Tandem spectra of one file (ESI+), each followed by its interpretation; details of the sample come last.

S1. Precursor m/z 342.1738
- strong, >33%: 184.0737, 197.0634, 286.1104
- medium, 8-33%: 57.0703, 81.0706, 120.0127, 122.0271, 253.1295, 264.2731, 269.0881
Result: Neutral losses: C4H8 to 286.1104. Fragments with one fitting formula: 81.0706 C6H9+, 57.0703 C4H9+. Formula: undetermined. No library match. Retention 233 s.

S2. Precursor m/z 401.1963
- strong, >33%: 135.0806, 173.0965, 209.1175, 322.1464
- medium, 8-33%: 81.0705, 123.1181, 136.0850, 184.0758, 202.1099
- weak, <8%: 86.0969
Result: Ion formula probably C23H29O6+. Estimated probability 0.64. Retention 234 s.
Ranked candidates: CC(=O)OCC(O)COc1ccc(C(C)(C)c2ccc(OCC3CO3)cc2)cc1 as [M+H]+, p=0.14 | C#COCC(O)COc1ccc(C(C)(C)c2ccc(OCC(O)CO)cc2)cc1 as [M+H]+ (in silico), p=0.07 | C#CCOCOCOc1ccc(C(C)(C)c2ccc(OCC(O)CO)cc2)cc1 as [M+H]+, p=0.04 | CC(=O)OCC(O)COc1ccc(C(C)(C)c2ccc(OCC(O)CO)cc2)cc1 as [M+H-H2O]+ (in silico), p=0.03 | none of these, p=0.72
Annotated peaks: m/z 209.1175 C12H17O3+ | m/z 173.0965 C12H13O+ | m/z 135.0806 C9H11O+ | m/z 81.0705 C6H9+

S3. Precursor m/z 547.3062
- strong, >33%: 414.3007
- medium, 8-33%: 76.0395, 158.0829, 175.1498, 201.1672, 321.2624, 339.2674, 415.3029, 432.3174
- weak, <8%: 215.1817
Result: The ion is C26H47N2O8S+. Retention 234 s.

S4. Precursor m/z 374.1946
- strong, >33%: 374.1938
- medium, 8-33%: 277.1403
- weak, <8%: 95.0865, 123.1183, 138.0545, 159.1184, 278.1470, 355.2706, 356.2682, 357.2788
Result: Ion formula probably C19H29NNaO5+. This scan alone may not settle the call. Estimated probability 0.82. Retention 235 s.
Ranked candidates for C19H29NO5 [M+Na]+: dipivefrin, CNCC(O)c1ccc(OC(=O)C(C)(C)C)c(OC(=O)C(C)(C)C)c1, p=0.34 | none of these, p=0.66
Annotated peaks: m/z 374.1938 C19H29NNaO5+ precursor | m/z 277.1403 C14H22NaO4+ loss of C5H7NO | m/z 138.0545 C7H8NO2+ | m/z 95.0865 C7H11+

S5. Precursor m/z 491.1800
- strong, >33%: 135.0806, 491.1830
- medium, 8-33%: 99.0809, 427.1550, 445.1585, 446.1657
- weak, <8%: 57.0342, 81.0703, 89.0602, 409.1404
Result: Fragments with one fitting formula: 99.0809 C6H11O+, 89.0602 C4H9O2+, 81.0703 C6H9+. Formula: undetermined. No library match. Retention 238 s.

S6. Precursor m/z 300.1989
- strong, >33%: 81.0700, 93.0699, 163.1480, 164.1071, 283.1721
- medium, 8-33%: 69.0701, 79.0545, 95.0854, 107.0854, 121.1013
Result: Ion formula probably C16H30NO2S+. This scan alone may not settle the call. Estimated probability 0.78. Retention 240 s.
Annotated peaks: m/z 283.1721 C16H27O2S+ loss of NH3 | m/z 164.1071 C10H14NO+ | m/z 163.1480 C12H19+ | m/z 121.1013 C9H13+ | m/z 107.0854 C8H11+ | m/z 95.0854 C7H11+ | m/z 93.0699 C7H9+ | m/z 81.0700 C6H9+ | m/z 79.0545 C6H7+ | m/z 69.0701 C5H9+

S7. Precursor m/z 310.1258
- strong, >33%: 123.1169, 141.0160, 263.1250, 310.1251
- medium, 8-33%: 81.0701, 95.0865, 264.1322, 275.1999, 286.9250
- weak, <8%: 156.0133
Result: Ion formula probably C13H21NNaO6+. Estimated probability 0.62. Retention 242 s.
Annotated peaks: m/z 310.1251 C13H21NNaO6+ precursor | m/z 141.0160 C4H6NaO4+ | m/z 123.1169 C9H15+ | m/z 95.0865 C7H11+ | m/z 81.0701 C6H9+

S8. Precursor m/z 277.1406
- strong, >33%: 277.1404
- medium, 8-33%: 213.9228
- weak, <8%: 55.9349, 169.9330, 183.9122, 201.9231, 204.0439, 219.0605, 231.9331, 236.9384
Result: Ion formula probably C14H22NaO4+. Another ion of the same compound would help confirm this. Retention 243 s.

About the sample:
Organism or sample type: Homo sapiens
Instrument: Q Exactive
Preparation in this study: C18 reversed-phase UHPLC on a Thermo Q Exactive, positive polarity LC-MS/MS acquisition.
Method: C18 RP-UHPLC, positive mode, Q Exactive
Material: blood plasma
Dataset: ONR HumanStudy
